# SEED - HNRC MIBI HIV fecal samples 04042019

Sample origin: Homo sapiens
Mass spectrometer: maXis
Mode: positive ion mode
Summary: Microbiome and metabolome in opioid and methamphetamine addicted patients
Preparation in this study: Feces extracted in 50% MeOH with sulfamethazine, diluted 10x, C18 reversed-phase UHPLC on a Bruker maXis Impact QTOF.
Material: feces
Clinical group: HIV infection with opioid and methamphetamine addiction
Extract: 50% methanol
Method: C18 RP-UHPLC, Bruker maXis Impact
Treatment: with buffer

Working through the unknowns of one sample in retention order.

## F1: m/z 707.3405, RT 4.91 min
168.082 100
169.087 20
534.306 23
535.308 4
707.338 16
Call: Tentative formulas, best first: C35H51N2O13+ 0.10.

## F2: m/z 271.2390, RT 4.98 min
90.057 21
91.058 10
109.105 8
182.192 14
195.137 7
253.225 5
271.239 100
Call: Best ion formula, uncertain: C15H31N2O2+. A better scan would help confirm this.

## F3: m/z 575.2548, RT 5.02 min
129.104 5 C6H13N2O+
168.083 8 C9H11FNO+
250.107 12
292.151 13 C20H19FN+
293.152 4
362.156 6 C26H20NO+
380.169 11
381.178 7 C26H22FN2+
422.213 10
440.224 100 C29H30NO3+
441.233 30
466.198 8
475.304 7
575.249 6
Call: [M+H]+ of C33H35FN2O6; a weak lead is CC(C)c1c(C(=O)Nc2ccccc2)c(-c2ccccc2)c(-c2ccc(F)cc2)n1CCC(O)CC(O)CC(=O)OO or something close to it. A better scan would help confirm this.

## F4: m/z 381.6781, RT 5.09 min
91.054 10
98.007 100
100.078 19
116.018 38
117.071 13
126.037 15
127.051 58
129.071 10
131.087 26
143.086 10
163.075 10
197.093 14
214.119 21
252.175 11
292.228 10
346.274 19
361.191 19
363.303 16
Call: Low-mass fragments fit 143.086 C11H11+, 131.087 C10H11+, 129.071 C10H9+, 127.051 C5H7N2O2+, 117.071 C9H9+, 91.054 C7H7+.

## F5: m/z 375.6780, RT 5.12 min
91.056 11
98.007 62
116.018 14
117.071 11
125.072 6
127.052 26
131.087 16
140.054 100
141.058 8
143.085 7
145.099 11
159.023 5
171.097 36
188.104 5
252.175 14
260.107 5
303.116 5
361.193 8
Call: Low-mass fragments fit 145.099 C6H13N2O2+, 131.087 C10H11+, 125.072 C6H9N2O+, 117.071 C9H9+, 91.056 C7H7+.

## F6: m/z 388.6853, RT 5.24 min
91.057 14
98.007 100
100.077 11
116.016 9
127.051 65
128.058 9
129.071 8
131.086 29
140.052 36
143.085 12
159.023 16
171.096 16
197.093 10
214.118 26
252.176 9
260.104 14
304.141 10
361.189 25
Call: Low-mass fragments fit 131.086 C10H11+, 129.071 C10H9+, 127.051 C5H7N2O2+, 100.077 C5H10NO+.

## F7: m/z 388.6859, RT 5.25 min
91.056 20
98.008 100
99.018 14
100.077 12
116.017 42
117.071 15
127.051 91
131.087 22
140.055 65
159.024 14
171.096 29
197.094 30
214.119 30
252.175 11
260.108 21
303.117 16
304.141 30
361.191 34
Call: Low-mass fragments fit 131.087 C10H11+, 127.051 C5H7N2O2+, 117.071 C9H9+, 100.077 C5H10NO+.

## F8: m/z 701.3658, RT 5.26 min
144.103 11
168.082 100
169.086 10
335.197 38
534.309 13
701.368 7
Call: Low-mass fragments fit 144.103 C7H14NO2+.
